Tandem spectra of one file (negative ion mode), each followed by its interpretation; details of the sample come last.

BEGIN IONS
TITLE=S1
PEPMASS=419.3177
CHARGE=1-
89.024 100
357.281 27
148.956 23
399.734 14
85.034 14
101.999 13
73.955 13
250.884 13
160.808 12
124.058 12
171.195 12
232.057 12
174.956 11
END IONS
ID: Candidate ion formulas, none certain: C26H43O4-, score 0.17. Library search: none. Observed at 1.5 min. CE 35.

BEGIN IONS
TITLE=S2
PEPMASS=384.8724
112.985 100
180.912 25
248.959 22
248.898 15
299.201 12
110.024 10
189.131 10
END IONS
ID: Reads as inorganic or metal-containing ion. The spectrum may be mixed. Observed at 1.5 min. CE 35.

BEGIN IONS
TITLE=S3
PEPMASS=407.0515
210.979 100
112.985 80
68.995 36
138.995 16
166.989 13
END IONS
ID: [M-H]- of C19H17ClO8; a weak lead is Chloroatranorin, COC(=O)c1c(C)cc(OC(=O)c2c(C)c(Cl)c(O)c(C=O)c2O)c(C)c1O or something close to it. The spectrum may be mixed. Observed at 1.6 min. CE 35.
Peaks: m/z 210.979 C9H4ClO4- | m/z 166.989 C8H4ClO2- | m/z 138.995 C7H4ClO-
Structure candidates for C19H17ClO8 [M-H]-, most likely first: 22% Chloroatranorin, COC(=O)c1c(C)cc(OC(=O)c2c(C)c(Cl)c(O)c(C=O)c2O)c(C)c1O | 78% other

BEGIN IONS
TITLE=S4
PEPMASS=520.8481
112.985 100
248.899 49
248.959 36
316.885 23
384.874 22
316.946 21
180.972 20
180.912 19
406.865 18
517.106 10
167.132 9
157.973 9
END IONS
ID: Reads as inorganic or metal-containing ion. The spectrum may be mixed. Observed at 1.5 min. CE 35.

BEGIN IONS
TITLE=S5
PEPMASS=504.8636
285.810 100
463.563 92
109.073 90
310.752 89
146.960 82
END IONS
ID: Reads as inorganic or metal-containing ion. Observed at 1.5 min. CE 35.

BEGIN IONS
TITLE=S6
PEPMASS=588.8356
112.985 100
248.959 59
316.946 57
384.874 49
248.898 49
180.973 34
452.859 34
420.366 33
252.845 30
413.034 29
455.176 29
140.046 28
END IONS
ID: Reads as inorganic or metal-containing ion. The spectrum may be mixed. Observed at 1.5 min. CE 35.

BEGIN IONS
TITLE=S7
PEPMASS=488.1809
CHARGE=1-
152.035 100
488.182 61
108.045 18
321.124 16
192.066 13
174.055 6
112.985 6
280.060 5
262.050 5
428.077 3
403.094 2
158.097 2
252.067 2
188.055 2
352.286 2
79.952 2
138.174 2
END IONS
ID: C27H26N3O6-; most likely C27H27N3O6 as [M-H]-. No structure assigned. Observed at 1.7 min. CE 35.
Peaks: m/z 488.182 C27H26N3O6- (precursor) | m/z 321.124 C19H17N2O3- | m/z 280.060 C16H10NO4- | m/z 192.066 C10H10NO3- | m/z 174.055 C10H8NO2- | m/z 152.035 C7H6NO3- | m/z 108.045 C6H6NO-

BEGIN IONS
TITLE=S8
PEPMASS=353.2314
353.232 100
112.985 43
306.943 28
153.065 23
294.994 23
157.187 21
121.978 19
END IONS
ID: The ion is C20H33O5-. This scan alone may not settle the call. Some main peaks are unassigned, so the spectrum may be mixed. Observed at 1.7 min. CE 35.

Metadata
Organism: Homo sapiens
MS platform: Obitrap ID-X Tribrid
Clinical group: deceased body donor
Material: tibial bone
Time: 219 days post-mortem
Decomposition stage: Skeletonised
Method: HILIC, negative ESI, metabolomics
Project: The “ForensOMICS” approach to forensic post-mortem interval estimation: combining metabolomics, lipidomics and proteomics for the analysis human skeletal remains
